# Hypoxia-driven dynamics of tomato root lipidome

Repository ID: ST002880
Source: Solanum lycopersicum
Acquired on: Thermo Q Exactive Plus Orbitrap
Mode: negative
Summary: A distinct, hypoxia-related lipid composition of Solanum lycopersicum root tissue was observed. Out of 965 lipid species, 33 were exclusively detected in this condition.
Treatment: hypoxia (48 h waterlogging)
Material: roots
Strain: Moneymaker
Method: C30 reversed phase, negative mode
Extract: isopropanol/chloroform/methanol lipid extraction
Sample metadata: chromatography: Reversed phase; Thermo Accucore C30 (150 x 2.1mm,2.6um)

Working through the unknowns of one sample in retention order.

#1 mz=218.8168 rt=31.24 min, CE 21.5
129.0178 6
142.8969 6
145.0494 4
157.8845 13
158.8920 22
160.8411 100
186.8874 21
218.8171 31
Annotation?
Reads as inorganic or metal-containing ion. (p = 0.80)

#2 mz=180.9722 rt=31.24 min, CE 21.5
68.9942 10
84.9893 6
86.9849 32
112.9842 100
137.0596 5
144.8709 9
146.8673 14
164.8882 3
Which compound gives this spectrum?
Reads as inorganic or metal-containing ion. (p = 0.80) The spectrum may be mixed.

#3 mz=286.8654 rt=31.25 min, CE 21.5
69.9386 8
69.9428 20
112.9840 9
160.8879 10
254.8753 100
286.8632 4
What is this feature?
Reads as inorganic or metal-containing ion. (p = 0.80)

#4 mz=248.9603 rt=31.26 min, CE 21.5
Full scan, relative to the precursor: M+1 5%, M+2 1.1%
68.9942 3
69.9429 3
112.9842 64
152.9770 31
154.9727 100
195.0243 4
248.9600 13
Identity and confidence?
Reads as inorganic or metal-containing ion. (p = 0.80)

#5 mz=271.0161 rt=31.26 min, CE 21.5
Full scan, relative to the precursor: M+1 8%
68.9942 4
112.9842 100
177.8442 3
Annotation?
Reads as inorganic or metal-containing ion. This scan alone may not settle the call. (p = 0.78)

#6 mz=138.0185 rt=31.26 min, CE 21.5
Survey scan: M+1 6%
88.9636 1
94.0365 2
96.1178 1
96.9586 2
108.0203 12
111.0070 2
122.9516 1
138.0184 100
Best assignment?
Reads as inorganic or metal-containing ion. This scan alone may not settle the call. (p = 0.78)

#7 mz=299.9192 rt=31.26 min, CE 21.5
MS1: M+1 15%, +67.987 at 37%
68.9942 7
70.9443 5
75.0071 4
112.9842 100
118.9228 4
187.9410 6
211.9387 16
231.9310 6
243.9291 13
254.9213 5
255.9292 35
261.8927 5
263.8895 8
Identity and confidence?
Reads as inorganic or metal-containing ion. (p = 0.80)

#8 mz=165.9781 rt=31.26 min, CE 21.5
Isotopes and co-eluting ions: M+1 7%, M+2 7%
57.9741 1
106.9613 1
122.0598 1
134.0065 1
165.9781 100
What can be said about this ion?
Reads as inorganic or metal-containing ion. This scan alone may not settle the call. (p = 0.78)
